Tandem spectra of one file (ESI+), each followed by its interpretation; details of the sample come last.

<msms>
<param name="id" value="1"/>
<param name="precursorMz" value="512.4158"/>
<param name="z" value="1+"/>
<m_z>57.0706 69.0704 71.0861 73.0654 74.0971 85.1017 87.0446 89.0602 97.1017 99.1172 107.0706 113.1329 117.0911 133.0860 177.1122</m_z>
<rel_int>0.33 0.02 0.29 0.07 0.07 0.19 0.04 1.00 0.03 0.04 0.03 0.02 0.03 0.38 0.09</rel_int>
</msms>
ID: [M+NH4]+ of C26H54O8; a weak lead is Dodecylheptaglycol, CCCCCCCCCCCCOCCOCCOCCOCCOCCOCCOCCO or something close to it. Likely class: Organooxygen compounds. RT 10.5 min.
Candidates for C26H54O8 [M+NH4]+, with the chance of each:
Dodecylheptaglycol, CCCCCCCCCCCCOCCOCCOCCOCCOCCOCCOCCO, p=53%
other, p=47%
Peak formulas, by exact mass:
177.1122: C8H17O4+
133.0860: C6H13O3+
89.0602: C4H9O2+
85.1017: C6H13+
73.0654: C4H9O+
71.0861: C5H11+
57.0706: C4H9+

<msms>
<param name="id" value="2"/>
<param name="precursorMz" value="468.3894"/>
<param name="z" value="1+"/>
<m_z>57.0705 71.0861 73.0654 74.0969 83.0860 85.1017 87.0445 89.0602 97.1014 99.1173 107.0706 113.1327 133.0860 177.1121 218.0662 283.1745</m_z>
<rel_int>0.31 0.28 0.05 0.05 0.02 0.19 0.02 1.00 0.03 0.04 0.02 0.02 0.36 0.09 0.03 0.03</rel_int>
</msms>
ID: [M+NH4]+ of C24H50O7; a weak lead is Hexaethylene glycol monododecyl ether, CCCCCCCCCCCCOCCOCCOCCOCCOCCOCCO or something close to it. RT 10.5 min.
Candidates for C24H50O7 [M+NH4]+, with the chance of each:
Hexaethylene glycol monododecyl ether, CCCCCCCCCCCCOCCOCCOCCOCCOCCOCCO, p=57%
other, p=43%
Peak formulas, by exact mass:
85.1017: C6H13+
73.0654: C4H9O+
71.0861: C5H11+
57.0705: C4H9+

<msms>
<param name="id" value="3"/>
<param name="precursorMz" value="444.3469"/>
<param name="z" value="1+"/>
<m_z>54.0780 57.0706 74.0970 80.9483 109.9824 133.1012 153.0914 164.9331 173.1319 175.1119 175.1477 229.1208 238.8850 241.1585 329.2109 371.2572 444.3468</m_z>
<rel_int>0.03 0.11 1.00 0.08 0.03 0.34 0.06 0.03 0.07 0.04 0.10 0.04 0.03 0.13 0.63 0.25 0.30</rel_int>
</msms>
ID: C28H46NO3+; most likely C28H45NO3 as [M+H]+. No structure assigned. RT 10.5 min.
Candidates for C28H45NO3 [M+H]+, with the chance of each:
CC(C)CNC(=O)CCC(C)C1CCC2C3C(=O)CC4CC(=O)CCC4(C)C3CCC12C (in silico), p=15%
CC1CC2NC(=O)C=CC2(C)C2CCC3(C)C(C(C)CCC(=O)OC(C)(C)C)CCC3C12, p=3%
other, p=82%
Peak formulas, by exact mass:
444.3468: C28H46NO3+ precursor
241.1585: C17H21O+
175.1477: C13H19+
175.1119: C12H15O+
173.1319: C13H17+
153.0914: C9H13O2+
133.1012: C10H13+
74.0970: C4H12N+
57.0706: C4H9+

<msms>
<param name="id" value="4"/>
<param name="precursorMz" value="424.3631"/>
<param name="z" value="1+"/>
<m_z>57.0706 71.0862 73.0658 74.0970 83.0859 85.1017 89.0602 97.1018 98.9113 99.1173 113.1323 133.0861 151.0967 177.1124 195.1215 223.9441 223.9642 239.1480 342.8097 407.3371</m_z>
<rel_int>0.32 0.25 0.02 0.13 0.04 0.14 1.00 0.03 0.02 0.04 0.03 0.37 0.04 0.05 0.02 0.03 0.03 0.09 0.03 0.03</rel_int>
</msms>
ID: [M+NH4]+ of C22H46O6; a weak lead is Laureth-5, CCCCCCCCCCCCOCCOCCOCCOCCOCCO or something close to it. RT 10.5 min.
Candidates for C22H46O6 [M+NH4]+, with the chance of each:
Laureth-5, CCCCCCCCCCCCOCCOCCOCCOCCOCCO, p=68%
CCCCCC(C)CCCCCOCCOCCOCCOCCOCCO, p=7%
CCCCCCCCC(C)CCOCCOCCOCCOCCOCCO, p=6%
CCCCCCC(C)CCCCOCCOCCOCCOCCOCCO, p=3%
other, p=16%
Peak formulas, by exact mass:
151.0967: C6H15O4+
99.1173: C7H15+
85.1017: C6H13+
83.0859: C6H11+
71.0862: C5H11+
57.0706: C4H9+

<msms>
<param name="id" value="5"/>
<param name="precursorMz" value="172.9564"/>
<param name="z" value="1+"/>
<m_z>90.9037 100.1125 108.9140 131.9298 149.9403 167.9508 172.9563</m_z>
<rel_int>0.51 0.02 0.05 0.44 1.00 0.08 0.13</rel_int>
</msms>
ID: Reads as inorganic or metal-containing ion. RT 10.5 min.

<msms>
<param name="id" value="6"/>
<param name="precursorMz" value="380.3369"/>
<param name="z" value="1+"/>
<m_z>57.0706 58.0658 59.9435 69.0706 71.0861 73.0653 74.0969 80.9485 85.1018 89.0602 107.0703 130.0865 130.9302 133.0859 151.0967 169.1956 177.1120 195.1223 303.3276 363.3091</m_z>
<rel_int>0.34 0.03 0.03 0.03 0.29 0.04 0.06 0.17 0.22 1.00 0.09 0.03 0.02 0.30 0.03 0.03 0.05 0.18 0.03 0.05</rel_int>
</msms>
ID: Likely 3,6,9,12-Tetraoxatetracosan-1-ol, CCCCCCCCCCCCOCCOCCOCCOCCO or a close isomer (C20H42O5, [M+NH4]+). Likely class: Organooxygen compounds. RT 10.5 min.
Candidates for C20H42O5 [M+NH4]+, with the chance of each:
3,6,9,12-Tetraoxatetracosan-1-ol, CCCCCCCCCCCCOCCOCCOCCOCCO, p=80%
2-[2-[2-[2-(5-methylundecoxy)ethoxy]ethoxy]ethoxy]ethanol, CCCCCCC(C)CCCCOCCOCCOCCOCCO, p=5%
other, p=15%
Peak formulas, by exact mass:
195.1223: C8H19O5+ loss of C12H27N
107.0703: C4H11O3+
85.1018: C6H13+
71.0861: C5H11+
57.0706: C4H9+

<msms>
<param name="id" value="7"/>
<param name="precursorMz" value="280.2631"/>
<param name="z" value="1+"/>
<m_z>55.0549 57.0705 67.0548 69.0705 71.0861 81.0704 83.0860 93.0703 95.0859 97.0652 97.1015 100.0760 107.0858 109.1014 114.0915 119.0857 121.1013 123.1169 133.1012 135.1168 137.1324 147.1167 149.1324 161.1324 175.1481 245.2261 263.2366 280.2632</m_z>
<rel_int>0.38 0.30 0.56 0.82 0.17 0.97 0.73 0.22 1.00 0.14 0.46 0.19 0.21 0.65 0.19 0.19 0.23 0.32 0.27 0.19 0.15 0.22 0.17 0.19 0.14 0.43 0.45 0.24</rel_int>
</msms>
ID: Tentatively the lipid FA 18:2 amide (C18H33NO, [M+H]+). RT 10.6 min.
Peak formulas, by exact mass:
280.2632: C18H34NO+ precursor
263.2366: C18H31O+ loss of NH3
245.2261: C18H29+ loss of H2O + NH3
149.1324: C11H17+ loss of C7H17NO
147.1167: C11H15+ loss of C7H19NO
137.1324: C10H17+ loss of C8H17NO
135.1168: C10H15+ loss of C8H19NO
133.1012: C10H13+ loss of C8H21NO
123.1169: C9H15+ loss of C9H19NO
121.1013: C9H13+ loss of C9H21NO
119.0857: C9H11+ loss of C9H23NO
114.0915: C6H12NO+ loss of C12H22
109.1014: C8H13+ loss of C10H21NO
107.0858: C8H11+ loss of C10H23NO
100.0760: C5H10NO+ loss of C13H24
97.1015: C7H13+ loss of C11H21NO
97.0652: C6H9O+ loss of C12H25N
95.0859: C7H11+ loss of C11H23NO
93.0703: C7H9+ loss of C11H25NO
83.0860: C6H11+ loss of C12H23NO
81.0704: C6H9+ loss of C12H25NO
71.0861: C5H11+
69.0705: C5H9+
67.0548: C5H7+
57.0705: C4H9+
55.0549: C4H7+

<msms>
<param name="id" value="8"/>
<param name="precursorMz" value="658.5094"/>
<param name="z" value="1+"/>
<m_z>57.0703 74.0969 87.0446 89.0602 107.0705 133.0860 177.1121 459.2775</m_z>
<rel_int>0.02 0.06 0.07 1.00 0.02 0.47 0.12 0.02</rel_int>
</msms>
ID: C33H72NO11+; most likely C33H68O11 as [M+NH4]+. No structure assigned. RT 10.6 min.
Candidates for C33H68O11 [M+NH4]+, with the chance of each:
C13-Alcohol-10-ethoxylate, CCCCCCCCCCCCCOCCOCCOCCOCCOCCOCCOCCOCCOCCOCCO, p=23%
CCCCCCCCCCCC(C)OCCOCCOCCOCCOCCOCCOCCOCCOCCOCCO, p=20%
CC(C)CCCCCCCCCCOCCOCCOCCOCCOCCOCCOCCOCCOCCOCCO, p=5%
other, p=52%
Peak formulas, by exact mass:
177.1121: C8H17O4+
133.0860: C6H13O3+
89.0602: C4H9O2+
87.0446: C4H7O2+

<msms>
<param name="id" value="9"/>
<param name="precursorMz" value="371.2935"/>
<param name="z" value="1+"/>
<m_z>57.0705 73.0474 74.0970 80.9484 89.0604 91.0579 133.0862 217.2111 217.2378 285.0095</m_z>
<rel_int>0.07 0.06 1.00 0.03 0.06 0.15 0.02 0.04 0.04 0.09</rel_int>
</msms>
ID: By mass alone: 89.0604 C4H9O2+, 74.0970 C4H12N+. RT 10.6 min.

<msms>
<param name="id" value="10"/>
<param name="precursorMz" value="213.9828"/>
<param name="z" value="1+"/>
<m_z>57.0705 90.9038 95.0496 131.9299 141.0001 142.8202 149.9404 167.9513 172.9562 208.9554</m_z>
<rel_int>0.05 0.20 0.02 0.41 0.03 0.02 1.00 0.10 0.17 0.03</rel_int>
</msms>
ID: Reads as inorganic or metal-containing ion. RT 10.6 min.

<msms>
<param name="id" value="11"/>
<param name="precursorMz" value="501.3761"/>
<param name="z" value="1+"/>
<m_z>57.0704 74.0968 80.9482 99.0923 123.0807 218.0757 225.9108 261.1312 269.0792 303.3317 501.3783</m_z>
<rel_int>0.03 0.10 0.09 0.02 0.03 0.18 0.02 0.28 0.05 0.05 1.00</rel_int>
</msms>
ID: C26H54NaO7+; most likely C26H54O7 as [M+Na]+. No structure assigned. This scan alone may not settle the call. RT 10.6 min.
Candidates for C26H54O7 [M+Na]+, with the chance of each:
CCCCCCCCCCCCCCC(O)COCCOCCOCCOCCOCCO, p=23%
3,6,9,12,15,18-Hexaoxadotriacontan-1-ol, CCCCCCCCCCCCCCOCCOCCOCCOCCOCCOCCO, p=10%
other, p=67%
Peak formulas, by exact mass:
501.3783: C26H54NaO7+ precursor
261.1312: C10H22NaO6+
123.0807: C8H11O+
57.0704: C4H9+

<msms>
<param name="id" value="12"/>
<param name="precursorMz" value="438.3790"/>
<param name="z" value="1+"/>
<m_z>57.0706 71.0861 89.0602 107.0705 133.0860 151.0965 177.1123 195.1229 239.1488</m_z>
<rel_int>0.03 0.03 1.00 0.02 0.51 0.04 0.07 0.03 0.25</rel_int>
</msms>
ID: C23H52NO6+; most likely C23H48O6 as [M+NH4]+. No structure assigned. RT 10.6 min.
Candidates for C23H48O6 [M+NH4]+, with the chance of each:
2-[2-[2-[2-(2-tridecoxyethoxy)ethoxy]ethoxy]ethoxy]ethanol, CCCCCCCCCCCCCOCCOCCOCCOCCOCCO, p=20%
CCCCCCCCCCCC(C)OCCOCCOCCOCCOCCO (in silico), p=11%
other, p=69%
Peak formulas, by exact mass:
239.1488: C10H23O6+ loss of C13H29N
151.0965: C6H15O4+

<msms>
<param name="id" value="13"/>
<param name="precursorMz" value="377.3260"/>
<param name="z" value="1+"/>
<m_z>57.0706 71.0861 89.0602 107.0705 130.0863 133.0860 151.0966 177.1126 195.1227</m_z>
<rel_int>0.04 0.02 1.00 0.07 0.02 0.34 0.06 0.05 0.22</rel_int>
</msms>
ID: [M+H]+ of C21H44O5; a weak lead is 2-[2-[2-(2-tridecoxyethoxy)ethoxy]ethoxy]ethanol, CCCCCCCCCCCCCOCCOCCOCCOCCO or something close to it. RT 10.7 min.
Candidates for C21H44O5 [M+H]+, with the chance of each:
2-[2-[2-(2-tridecoxyethoxy)ethoxy]ethoxy]ethanol, CCCCCCCCCCCCCOCCOCCOCCOCCO, p=57%
other, p=43%
Peak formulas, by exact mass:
195.1227: C8H19O5+ loss of C13H26
151.0966: C6H15O4+
107.0705: C4H11O3+

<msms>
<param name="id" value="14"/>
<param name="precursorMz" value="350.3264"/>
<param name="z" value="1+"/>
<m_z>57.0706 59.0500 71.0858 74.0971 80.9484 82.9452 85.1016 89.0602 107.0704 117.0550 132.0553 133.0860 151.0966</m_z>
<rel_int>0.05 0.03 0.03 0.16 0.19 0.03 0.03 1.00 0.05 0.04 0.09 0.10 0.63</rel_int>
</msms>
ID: [M+NH4]+ of C19H40O4; a weak lead is 2-[2-(2-tridecoxyethoxy)ethoxy]ethanol, CCCCCCCCCCCCCOCCOCCOCCO or something close to it. RT 10.7 min.
Candidates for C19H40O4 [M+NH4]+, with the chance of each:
2-[2-(2-tridecoxyethoxy)ethoxy]ethanol, CCCCCCCCCCCCCOCCOCCOCCO, p=66%
2-[2-(2-tridecan-2-yloxyethoxy)ethoxy]ethanol, CCCCCCCCCCCC(C)OCCOCCOCCO, p=3%
other, p=31%
Peak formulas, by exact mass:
151.0966: C6H15O4+ loss of C13H29N
107.0704: C4H11O3+
57.0706: C4H9+

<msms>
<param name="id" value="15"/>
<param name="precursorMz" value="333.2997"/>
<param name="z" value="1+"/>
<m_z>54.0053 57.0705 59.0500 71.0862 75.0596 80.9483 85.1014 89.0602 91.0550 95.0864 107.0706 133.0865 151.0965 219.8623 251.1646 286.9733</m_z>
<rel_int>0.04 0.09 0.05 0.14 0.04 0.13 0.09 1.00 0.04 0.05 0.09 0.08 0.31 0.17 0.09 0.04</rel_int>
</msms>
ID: [M+H]+ of C19H40O4; a weak lead is 2-[2-(2-tridecoxyethoxy)ethoxy]ethanol, CCCCCCCCCCCCCOCCOCCOCCO or something close to it. RT 10.7 min.
Candidates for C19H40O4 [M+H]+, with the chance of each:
2-[2-(2-tridecoxyethoxy)ethoxy]ethanol, CCCCCCCCCCCCCOCCOCCOCCO, p=61%
2-[2-[2-(11-methyldodecoxy)ethoxy]ethoxy]ethanol, CC(C)CCCCCCCCCCOCCOCCOCCO, p=4%
other, p=35%
Peak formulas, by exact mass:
151.0965: C6H15O4+ loss of C13H26
107.0706: C4H11O3+
95.0864: C7H11+
91.0550: C7H7+
85.1014: C6H13+
71.0862: C5H11+
59.0500: C3H7O+
57.0705: C4H9+

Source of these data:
Source given for the study: environmental samples
MS platform: Q Exactive
Preparation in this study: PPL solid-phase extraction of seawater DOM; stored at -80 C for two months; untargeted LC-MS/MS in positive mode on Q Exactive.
Method: LC-MS/MS positive mode, Q Exactive
Setting: shipboard incubation experiment
Material: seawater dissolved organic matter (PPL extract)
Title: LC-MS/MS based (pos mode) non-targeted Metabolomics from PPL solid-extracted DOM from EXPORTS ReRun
